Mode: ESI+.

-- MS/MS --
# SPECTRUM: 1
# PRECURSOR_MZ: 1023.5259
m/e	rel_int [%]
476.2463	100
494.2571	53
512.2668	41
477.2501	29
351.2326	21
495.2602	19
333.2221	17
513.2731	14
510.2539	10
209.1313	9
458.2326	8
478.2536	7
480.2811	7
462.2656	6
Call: Best ion formula, uncertain: C52H83N2O14S2+. Class: Steroids and steroid derivatives. Another ion of the same compound would help confirm this. Confidence 0.88. RT 231 s.
Peaks:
  m/z 209.1313 C8H21N2O2S+
  m/z 333.2221 C24H29O+
  m/z 458.2326 C29H32NO4+
  m/z 476.2463 C26H38NO5S+
  m/z 494.2571 C26H40NO6S+

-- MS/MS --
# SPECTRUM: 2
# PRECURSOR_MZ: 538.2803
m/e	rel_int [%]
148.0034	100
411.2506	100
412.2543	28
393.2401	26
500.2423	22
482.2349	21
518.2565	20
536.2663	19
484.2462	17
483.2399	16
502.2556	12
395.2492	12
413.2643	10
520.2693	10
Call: [M+Na]+ of C26H45NO7S; probably Taurocholic acid, CC(CCC(=O)NCCS(=O)(=O)O)C1CCC2C3C(O)CC4CC(O)CCC4(C)C3CC(O)C12C or a near isomer. Class: Steroids and steroid derivatives. Confidence 0.75. RT 247 s.
Possible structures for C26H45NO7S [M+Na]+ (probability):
  taurohyocholic acid, CC(CCC(=O)NCCS(=O)(=O)O)C1CCC2C3C(O)C(O)C4CC(O)CCC4(C)C3CCC12C, p=0.16
  Taurocholic acid, CC(CCC(=O)NCCS(=O)(=O)O)C1CCC2C3C(O)CC4CC(O)CCC4(C)C3CC(O)C12C, p=0.12
  CC(CCC(=O)NCCS(=O)(=O)O)C1CCC2C3CC(O)C4CC(O)CCC4(C)C3CC(O)C12C, p=0.04
  CC(CCC(=O)NCCS(=O)(=O)O)C1CCC2C3C(O)CC4CC(O)CCC4(C)C3C(O)CC12C, p=0.03
  other, p=0.65
Peaks:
  m/z 395.2492 C22H37NO3S+•
  m/z 520.2693 C26H43NNaO6S+ loss of H2O

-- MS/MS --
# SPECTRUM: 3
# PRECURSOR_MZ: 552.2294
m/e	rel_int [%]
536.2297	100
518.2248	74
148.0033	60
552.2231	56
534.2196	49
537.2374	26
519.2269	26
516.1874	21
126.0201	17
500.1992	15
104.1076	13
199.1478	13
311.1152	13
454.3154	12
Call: Precursor loses H2O to 534.2196. Small ions: 104.1076 C5H14NO+. Formula: undetermined. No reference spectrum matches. RT 238 s.

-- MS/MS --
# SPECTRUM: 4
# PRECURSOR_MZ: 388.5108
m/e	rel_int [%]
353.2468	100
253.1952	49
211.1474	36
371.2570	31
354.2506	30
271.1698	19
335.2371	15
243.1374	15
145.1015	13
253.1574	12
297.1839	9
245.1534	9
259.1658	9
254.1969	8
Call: Small ions: 145.1015 C11H13+. Formula: undetermined. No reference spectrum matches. RT 263 s.

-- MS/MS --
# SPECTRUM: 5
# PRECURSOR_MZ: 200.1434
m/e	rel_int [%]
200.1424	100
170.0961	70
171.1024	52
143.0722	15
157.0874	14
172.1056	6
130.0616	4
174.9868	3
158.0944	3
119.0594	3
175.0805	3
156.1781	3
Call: Best ion formula, uncertain: C14H18N+. This spectrum alone may not be enough to confirm it. Confidence 0.79. RT 204 s.
Peaks:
  m/z 143.0722 C10H9N+•
  m/z 170.0961 C12H12N+ loss of C2H6
  m/z 200.1424 C14H18N+ precursor

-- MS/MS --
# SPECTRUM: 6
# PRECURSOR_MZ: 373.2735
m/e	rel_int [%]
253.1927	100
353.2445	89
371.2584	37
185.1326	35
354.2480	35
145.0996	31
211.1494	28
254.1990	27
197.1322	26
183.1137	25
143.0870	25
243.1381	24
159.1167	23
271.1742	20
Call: Ion formula C24H37O3+; adduct and structure open. RT 264 s.

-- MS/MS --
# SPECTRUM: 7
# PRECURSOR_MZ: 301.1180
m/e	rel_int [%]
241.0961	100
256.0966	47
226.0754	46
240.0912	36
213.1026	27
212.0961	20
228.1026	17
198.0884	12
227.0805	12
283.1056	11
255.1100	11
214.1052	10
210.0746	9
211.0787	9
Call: Ion formula C16H17N2O4+; adduct and structure open. Another ion of the same compound would help confirm this. RT 197 s.

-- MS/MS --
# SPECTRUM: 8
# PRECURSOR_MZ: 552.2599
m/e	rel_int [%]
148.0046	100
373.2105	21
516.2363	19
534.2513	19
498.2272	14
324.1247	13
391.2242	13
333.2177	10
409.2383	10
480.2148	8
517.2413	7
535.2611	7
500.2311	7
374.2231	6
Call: Ion C26H43NNaO8S+, likely [M+Na]+ of C26H43NO8S; structure open. Class: Steroids and steroid derivatives. Confidence 0.75. RT 182 s.
Possible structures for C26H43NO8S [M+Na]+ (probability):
  CC(C=CC(=O)NCCS(=O)(=O)O)C1CCC2C3C(O)C(O)C4CC(O)CCC4(C)C3CC(O)C12C, p=0.17
  other, p=0.83
Peaks:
  m/z 148.0046 C2H7NNaO3S+
  m/z 324.1247 C14H23NNaO4S+
  m/z 373.2105 C18H31NO7+•
  m/z 409.2383 C21H38NaO4S+
  m/z 500.2311 C24H38NO8S+ loss of C2H5Na
  m/z 534.2513 C26H41NNaO7S+ loss of H2O

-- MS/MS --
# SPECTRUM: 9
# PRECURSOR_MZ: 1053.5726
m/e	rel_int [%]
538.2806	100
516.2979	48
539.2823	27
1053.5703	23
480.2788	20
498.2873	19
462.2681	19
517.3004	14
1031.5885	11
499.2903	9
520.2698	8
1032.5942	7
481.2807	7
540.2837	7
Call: Ion formula C52H90N2NaO14S2+; adduct and structure open. RT 254 s.

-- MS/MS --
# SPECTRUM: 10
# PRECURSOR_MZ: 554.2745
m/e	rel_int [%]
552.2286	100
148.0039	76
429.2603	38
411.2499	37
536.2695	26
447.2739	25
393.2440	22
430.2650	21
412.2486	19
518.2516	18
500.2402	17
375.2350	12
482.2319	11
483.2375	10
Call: Ion C26H45NNaO8S+, likely [M+Na]+ of C26H45NO8S; structure open. Confidence 0.96. RT 236 s.
Peaks:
  m/z 148.0039 C2H7NNaO3S+
  m/z 393.2440 C21H38NaO3S+
  m/z 429.2603 C24H38NaO5+
  m/z 483.2375 C23H40NaO7S+ loss of C3H5NO

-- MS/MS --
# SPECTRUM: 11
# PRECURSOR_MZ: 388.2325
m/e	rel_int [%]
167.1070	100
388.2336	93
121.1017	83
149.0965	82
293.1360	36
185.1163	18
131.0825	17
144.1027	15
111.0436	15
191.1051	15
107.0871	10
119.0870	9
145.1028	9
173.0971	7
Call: Small ions: 167.1070 C10H15O2+, 149.0965 C10H13O+, 121.1017 C9H13+. Formula: undetermined. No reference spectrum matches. RT 191 s.

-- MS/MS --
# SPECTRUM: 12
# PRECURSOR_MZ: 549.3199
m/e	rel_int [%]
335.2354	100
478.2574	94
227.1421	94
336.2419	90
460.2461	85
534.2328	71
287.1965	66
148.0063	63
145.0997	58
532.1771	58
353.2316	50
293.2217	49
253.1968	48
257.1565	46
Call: Best ion formula, uncertain: C26H49N2O8S+. Another ion of the same compound would help confirm this. RT 237 s.

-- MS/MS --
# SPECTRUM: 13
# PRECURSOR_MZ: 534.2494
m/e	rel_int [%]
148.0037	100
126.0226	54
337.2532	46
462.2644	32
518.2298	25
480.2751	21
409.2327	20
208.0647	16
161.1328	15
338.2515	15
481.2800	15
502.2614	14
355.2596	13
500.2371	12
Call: Ion C26H41NNaO7S+, likely [M+Na]+ of C26H41NO7S; structure open. Class: Steroids and steroid derivatives. A better scan would help confirm this. Confidence 0.90. RT 233 s.
Peaks:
  m/z 126.0226 C2H8NO3S+
  m/z 161.1328 C12H17+
  m/z 208.0647 C7H14NO4S+
  m/z 338.2515 C20H36NOS+
  m/z 355.2596 C22H36NaO2+
  m/z 462.2644 C24H41NNaO4S+ loss of C2O3
  m/z 518.2298 C26H39NaO7S+•

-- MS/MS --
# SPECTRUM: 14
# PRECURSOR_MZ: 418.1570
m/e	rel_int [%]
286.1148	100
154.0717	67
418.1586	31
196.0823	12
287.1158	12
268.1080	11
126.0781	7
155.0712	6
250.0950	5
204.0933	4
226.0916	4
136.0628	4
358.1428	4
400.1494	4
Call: Ion C15H24N5O9+, likely [M+H]+ of C15H23N5O9; structure open. Confidence 0.77. RT 16 s.
Peaks:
  m/z 155.0712 C8H11O3+
  m/z 226.0916 C7H16NO7+
  m/z 286.1148 C10H16N5O5+
  m/z 418.1586 C15H24N5O9+ precursor

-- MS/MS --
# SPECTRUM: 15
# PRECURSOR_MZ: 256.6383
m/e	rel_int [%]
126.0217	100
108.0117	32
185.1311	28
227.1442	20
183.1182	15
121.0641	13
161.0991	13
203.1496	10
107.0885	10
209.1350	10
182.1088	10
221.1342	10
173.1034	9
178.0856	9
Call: Formula: undetermined. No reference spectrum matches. RT 232 s.

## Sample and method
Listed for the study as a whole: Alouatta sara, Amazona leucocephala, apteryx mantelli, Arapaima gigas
Instrument: maXis
Run details: extract: methanol, 6x diluted; method: Kinetex Polar C18, qTOF maXis, positive mode
Data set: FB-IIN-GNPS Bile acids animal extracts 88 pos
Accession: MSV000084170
